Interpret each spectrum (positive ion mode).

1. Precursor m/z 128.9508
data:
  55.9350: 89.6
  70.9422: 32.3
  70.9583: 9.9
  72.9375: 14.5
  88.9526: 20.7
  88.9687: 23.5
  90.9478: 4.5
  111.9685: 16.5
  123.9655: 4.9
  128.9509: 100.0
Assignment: Likely inorganic or metal-containing ion. (p = 0.80). Elutes at 1.9 min.

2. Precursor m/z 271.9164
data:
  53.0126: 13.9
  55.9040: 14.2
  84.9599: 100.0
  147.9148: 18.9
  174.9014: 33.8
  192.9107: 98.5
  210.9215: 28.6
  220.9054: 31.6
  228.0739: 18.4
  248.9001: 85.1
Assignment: Likely inorganic or metal-containing ion. (p = 0.80). Elutes at 1.9 min.

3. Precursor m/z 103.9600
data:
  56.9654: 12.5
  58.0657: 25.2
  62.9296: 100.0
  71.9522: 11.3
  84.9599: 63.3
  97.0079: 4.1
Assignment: Likely inorganic or metal-containing ion. (p = 0.80). Elutes at 2.0 min.

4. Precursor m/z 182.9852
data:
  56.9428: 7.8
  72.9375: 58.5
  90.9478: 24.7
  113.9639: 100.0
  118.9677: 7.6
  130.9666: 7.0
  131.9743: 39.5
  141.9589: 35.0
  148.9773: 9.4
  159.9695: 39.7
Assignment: Likely inorganic or metal-containing ion. (p = 0.80). Elutes at 2.0 min.

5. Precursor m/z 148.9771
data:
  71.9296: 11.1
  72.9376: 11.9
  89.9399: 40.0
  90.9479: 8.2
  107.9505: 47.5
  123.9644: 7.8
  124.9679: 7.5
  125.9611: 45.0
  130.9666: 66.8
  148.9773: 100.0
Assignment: Likely inorganic or metal-containing ion. (p = 0.80). Elutes at 2.0 min.

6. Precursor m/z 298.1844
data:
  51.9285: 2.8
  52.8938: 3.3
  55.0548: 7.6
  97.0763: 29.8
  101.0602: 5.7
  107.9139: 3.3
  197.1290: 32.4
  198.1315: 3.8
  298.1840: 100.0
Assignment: By mass alone: 101.0602 C5H9O2+, 97.0763 C5H9N2+, 55.0548 C4H7+. Elutes at 2.1 min.

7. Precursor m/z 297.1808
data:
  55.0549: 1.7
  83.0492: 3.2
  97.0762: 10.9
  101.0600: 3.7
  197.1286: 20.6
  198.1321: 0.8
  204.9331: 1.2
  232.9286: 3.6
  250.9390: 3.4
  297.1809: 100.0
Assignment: Tentative composition C15H25N2O4+. (p = 0.63). Elutes at 2.1 min.
Fragment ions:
  297.1809 precursor
  197.1286 C10H17N2O2+ (loss of C5H8O2)
  101.0600 C5H9O2+ (loss of C10H16N2O2)
  97.0762 C5H9N2+
  83.0492 C5H7O+
  55.0549 C4H7+

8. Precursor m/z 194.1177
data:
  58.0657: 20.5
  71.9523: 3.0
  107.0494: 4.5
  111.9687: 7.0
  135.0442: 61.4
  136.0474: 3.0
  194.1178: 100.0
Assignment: Tentatively (4-carboxyphenyl)methyl-trimethylazanium, C[N+](C)(C)Cc1ccc(C(=O)O)cc1 or a related isomer (C11H16NO2, [M]+). (p = 0.52). Elutes at 2.1 min.
Fragment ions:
  194.1178 precursor
  135.0442 C8H7O2+ (loss of C3H9N)
  107.0494 C7H7O+ (loss of C4H9NO)
  58.0657 C3H8N+ (loss of C8H8O2)
Structure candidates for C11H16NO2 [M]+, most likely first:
  (4-carboxyphenyl)methyl-trimethylazanium, C[N+](C)(C)Cc1ccc(C(=O)O)cc1 (0.48)
  (3-carboxyphenyl)methyl-trimethylazanium, C[N+](C)(C)Cc1cccc(C(=O)O)c1 (0.06)
  other (0.46)

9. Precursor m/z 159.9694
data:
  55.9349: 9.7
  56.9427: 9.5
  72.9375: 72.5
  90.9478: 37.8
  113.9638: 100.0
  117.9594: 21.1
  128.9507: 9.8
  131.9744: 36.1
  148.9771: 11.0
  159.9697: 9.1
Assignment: Likely inorganic or metal-containing ion. (p = 0.80). Elutes at 2.1 min.

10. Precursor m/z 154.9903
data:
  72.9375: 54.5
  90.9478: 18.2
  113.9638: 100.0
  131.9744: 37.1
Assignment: Likely inorganic or metal-containing ion. (p = 0.80). Elutes at 2.1 min.

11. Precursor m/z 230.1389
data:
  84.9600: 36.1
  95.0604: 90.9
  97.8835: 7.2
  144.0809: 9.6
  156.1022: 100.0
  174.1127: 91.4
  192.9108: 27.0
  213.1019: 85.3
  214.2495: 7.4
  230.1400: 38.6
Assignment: Tentative composition C11H20NO4+. This ion alone may not settle the call. Some main peaks are unassigned, so the spectrum may be mixed. Elutes at 2.1 min.

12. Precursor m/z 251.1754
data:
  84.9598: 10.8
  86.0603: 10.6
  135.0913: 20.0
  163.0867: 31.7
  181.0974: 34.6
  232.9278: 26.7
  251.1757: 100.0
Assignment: Likely formula C14H22N2O2 ([M+H]+, ion C14H23N2O2+). (p = 0.90). Elutes at 2.1 min.
Fragment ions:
  251.1757 precursor
  181.0974 C9H13N2O2+ (loss of C5H10)
  163.0867 C9H11N2O+ (loss of C5H12O)
  135.0913 C8H11N2+ (loss of C6H12O2)
  86.0603 C4H8NO+ (loss of C10H15NO)

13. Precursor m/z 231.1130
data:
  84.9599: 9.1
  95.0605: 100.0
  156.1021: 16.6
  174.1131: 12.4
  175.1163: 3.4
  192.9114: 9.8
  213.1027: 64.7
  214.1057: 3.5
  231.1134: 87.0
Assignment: Likely formula C13H14N2O2 ([M+H]+, ion C13H15N2O2+). (p = 0.72). Elutes at 2.1 min.
Fragment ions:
  231.1134 precursor
  213.1027 C13H13N2O+ (loss of H2O)
  95.0605 C5H7N2+ (loss of C8H8O2)

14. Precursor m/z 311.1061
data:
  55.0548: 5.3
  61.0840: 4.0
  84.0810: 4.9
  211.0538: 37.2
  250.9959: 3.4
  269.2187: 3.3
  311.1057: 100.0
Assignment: By mass alone: 84.0810 C5H10N+, 55.0548 C4H7+. Ranked ion formulas (unconfirmed): C14H19N2O4S+, score 0.45. Elutes at 2.2 min.

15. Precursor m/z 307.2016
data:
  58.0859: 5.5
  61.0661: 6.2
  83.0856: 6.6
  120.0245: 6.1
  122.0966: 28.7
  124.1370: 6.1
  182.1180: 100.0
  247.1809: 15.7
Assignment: Likely formula C17H26N2O3 ([M+H]+, ion C17H27N2O3+). (p = 0.77). Elutes at 2.2 min.
Fragment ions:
  247.1809 C15H23N2O+ (loss of C2H4O2)
  182.1180 C10H16NO2+ (loss of C7H11NO)
  122.0966 C8H12N+ (loss of C9H15NO3)
  83.0856 C6H11+

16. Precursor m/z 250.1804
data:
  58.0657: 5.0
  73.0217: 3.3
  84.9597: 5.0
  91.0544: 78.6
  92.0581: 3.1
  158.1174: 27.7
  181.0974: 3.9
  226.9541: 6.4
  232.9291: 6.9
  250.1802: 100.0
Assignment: Likely formula C15H24NO2 ([M]+, ion C15H24NO2+). Likely class: Benzene and substituted derivatives. (p = 0.89). Elutes at 2.2 min.
Fragment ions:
  250.1802 precursor
  158.1174 C8H16NO2+ (loss of C7H8)
  91.0544 C7H7+ (loss of C8H17NO2)
  58.0657 C3H8N+ (loss of C12H16O2)
Structure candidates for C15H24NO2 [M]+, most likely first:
  C[N+](C)(CCCCCC(=O)O)Cc1ccccc1 (in silico) (0.23)
  other (0.77)

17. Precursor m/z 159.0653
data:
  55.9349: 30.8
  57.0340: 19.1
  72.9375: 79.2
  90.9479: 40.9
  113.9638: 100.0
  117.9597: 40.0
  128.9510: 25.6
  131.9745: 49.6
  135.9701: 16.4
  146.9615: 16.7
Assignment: Tentative composition C7H11O4+. This spectrum alone may not be enough to confirm it. Some main peaks are unassigned, so the spectrum may be mixed. Elutes at 2.2 min.

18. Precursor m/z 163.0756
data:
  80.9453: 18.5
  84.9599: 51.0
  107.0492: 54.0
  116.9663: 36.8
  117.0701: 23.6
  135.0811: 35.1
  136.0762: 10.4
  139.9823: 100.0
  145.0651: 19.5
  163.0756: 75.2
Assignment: Ion formula C10H11O2+; adduct and structure open. Some main peaks are unassigned, so the spectrum may be mixed. Elutes at 2.2 min.

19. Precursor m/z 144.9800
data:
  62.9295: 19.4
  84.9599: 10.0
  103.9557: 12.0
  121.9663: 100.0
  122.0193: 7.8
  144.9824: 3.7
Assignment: Likely inorganic or metal-containing ion. (p = 0.80). Elutes at 2.3 min.

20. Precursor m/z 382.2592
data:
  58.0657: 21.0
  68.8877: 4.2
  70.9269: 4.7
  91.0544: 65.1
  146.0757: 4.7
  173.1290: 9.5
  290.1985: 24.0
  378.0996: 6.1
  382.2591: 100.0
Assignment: Tentative composition C21H36NO5+. This scan alone may not settle the call. (p = 0.75). Elutes at 2.3 min.
Fragment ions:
  382.2591 precursor
  91.0544 C7H7+
  58.0657 C3H8N+

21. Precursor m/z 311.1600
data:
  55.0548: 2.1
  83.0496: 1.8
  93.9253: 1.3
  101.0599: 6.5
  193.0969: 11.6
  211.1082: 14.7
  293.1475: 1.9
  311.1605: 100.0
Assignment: Likely formula C15H22N2O5 ([M+H]+, ion C15H23N2O5+). This scan alone may not settle the call. (p = 0.82). Elutes at 2.3 min.
Fragment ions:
  311.1605 precursor
  211.1082 C10H15N2O3+ (loss of C5H8O2)
  193.0969 C10H13N2O2+ (loss of C5H10O3)
  101.0599 C5H9O2+
  83.0496 C5H7O+
  55.0548 C4H7+

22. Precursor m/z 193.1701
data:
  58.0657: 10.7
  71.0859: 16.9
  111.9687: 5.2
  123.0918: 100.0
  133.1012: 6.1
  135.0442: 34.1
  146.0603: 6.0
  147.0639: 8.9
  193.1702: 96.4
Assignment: Tentative composition C12H21N2+. (p = 0.88). Elutes at 2.3 min.
Fragment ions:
  193.1702 precursor
  133.1012 C10H13+ (loss of C2H8N2)
  123.0918 C7H11N2+ (loss of C5H10)
  71.0859 C5H11+ (loss of C7H10N2)
  58.0657 C3H8N+ (loss of C9H13N)

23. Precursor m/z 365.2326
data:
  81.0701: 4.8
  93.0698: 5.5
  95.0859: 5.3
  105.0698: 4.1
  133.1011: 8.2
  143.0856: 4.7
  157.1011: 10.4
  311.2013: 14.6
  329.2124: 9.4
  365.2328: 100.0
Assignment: Likely formula C21H32O5 ([M+H]+, ion C21H33O5+). (p = 0.86). Elutes at 2.3 min.
Fragment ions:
  365.2328 precursor
  329.2124 C21H29O3+ (loss of 2 H2O)
  311.2013 C21H27O2+ (loss of 3 H2O)
  157.1011 C12H13+
  143.0856 C11H11+
  133.1011 C10H13+
  105.0698 C8H9+
  95.0859 C7H11+
  93.0698 C7H9+
  81.0701 C6H9+
Structure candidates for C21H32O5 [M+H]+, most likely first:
  Tetrahydrocortisone, CC12CCC(O)CC1CCC1C2C(=O)CC2(C)C1CCC2(O)C(=O)CO (0.30)
  CC12CC(=O)C3C(CC(O)C4CC(O)CCC43C)C1CCC2C(=O)CO (0.13)
  3a,11b,21-Trihydroxy-20-oxo-5b-pregnan-18-al, CC12CCC(O)CC1CCC1C2C(O)CC2(C=O)C(C(=O)CO)CCC12 (0.12)
  other (0.45)

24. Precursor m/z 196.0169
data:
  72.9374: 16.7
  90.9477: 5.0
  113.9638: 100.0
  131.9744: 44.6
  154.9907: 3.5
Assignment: Likely inorganic or metal-containing ion. (p = 0.80). Elutes at 2.3 min.

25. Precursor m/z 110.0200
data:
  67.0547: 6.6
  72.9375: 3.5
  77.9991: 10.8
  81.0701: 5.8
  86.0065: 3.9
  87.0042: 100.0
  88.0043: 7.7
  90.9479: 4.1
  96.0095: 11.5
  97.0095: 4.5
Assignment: Likely magnesium adduct ion: MgC2H4N3O+. This scan alone may not settle the call. (p = 0.90). Elutes at 2.3 min.

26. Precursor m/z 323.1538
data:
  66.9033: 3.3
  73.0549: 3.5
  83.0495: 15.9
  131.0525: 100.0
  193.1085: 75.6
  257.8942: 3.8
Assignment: Ranked ion formulas (unconfirmed): C15H23N4O2S+, score 0.52. Top candidate: [M+H]+ of C15H22N4O2S. Assuming C15H23N4O2S+: fragments: 193.1085 C9H13N4O+, 131.0525 C6H11OS+, 83.0495 C5H7O+. Elutes at 2.4 min.

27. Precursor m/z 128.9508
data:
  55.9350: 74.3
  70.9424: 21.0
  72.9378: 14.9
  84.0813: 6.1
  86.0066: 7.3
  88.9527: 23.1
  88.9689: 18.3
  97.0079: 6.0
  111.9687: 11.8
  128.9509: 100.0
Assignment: Likely inorganic or metal-containing ion. (p = 0.80). Elutes at 2.4 min.

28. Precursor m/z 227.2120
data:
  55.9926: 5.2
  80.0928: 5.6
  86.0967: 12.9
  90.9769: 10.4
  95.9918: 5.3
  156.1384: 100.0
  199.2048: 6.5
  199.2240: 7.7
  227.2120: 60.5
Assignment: Likely formula C13H26N2O ([M+H]+, ion C13H27N2O+). This scan alone may not settle the call. (p = 0.73). Elutes at 2.4 min.
Fragment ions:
  227.2120 precursor
  156.1384 C9H18NO+ (loss of C4H9N)
  86.0967 C5H12N+ (loss of C8H15NO)

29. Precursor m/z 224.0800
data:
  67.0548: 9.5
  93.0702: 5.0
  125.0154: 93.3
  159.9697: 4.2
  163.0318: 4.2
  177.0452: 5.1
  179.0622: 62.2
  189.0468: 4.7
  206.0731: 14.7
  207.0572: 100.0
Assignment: By mass alone: 93.0702 C7H9+, 67.0548 C5H7+. Elutes at 2.4 min.

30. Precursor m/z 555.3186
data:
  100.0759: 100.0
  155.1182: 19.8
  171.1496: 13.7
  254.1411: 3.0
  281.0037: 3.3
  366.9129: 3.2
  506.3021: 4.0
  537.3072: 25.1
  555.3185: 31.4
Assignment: Tentative composition C30H43N4O6+. This scan alone may not settle the call. (p = 0.69). Elutes at 2.4 min.
Fragment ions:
  555.3185 precursor
  537.3072 C30H41N4O5+ (loss of H2O)
  171.1496 C9H19N2O+
  155.1182 C8H15N2O+
  100.0759 C5H10NO+

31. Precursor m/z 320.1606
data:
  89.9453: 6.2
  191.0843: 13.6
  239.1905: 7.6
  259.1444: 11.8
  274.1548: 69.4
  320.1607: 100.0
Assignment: Likely formula C16H21N3O4 ([M+H]+, ion C16H22N3O4+). (p = 0.74). Elutes at 2.5 min.
Fragment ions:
  320.1607 precursor
  274.1548 C15H20N3O2+ (loss of CH2O2)
  259.1444 C15H19N2O2+ (loss of CH3NO2)

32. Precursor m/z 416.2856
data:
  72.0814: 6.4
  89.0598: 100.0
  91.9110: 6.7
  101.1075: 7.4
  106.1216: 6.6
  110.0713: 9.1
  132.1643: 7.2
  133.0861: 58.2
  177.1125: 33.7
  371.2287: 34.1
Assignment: Likely formula C18H38O9 ([M+NH4]+, ion C18H42NO9+). Likely class: Organooxygen compounds. (p = 0.81). Elutes at 2.5 min.
Fragment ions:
  371.2287 C16H35O9+ (loss of C2H7N)
  177.1125 C8H17O4+
  133.0861 C6H13O3+
  89.0598 C4H9O2+
Structure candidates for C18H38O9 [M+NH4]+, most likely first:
  3,6,9,12,15,18,21,24-octaoxahexacosan-1-ol, CCOCCOCCOCCOCCOCCOCCOCCOCCO (0.41)
  other (0.59)

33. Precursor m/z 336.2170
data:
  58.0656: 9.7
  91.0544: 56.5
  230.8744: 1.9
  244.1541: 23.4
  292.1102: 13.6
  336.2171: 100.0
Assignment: Tentative composition C19H30NO4+. (p = 0.74). Elutes at 2.5 min.
Fragment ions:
  336.2171 precursor
  244.1541 C12H22NO4+ (loss of C7H8)
  91.0544 C7H7+
  58.0656 C3H8N+

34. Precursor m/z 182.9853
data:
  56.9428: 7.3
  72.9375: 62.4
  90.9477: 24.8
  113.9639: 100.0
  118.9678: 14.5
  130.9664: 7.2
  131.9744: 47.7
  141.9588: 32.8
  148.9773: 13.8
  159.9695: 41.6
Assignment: Likely inorganic or metal-containing ion. (p = 0.80). Elutes at 2.5 min.

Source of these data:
Source: Rattus norvegicus
MS platform: Q Exactive
Preparation in this study: Fecal extracts analysed by reversed-phase C18 LC-MS/MS on a Q Exactive in positive mode.
Setting: normal light-dark cycle
Treatment: prebiotic diet
Material: feces
Dataset: ONR Primary - Rat - fecal
Keywords: ONR, Stool, metabolomics, sleep, GNPS
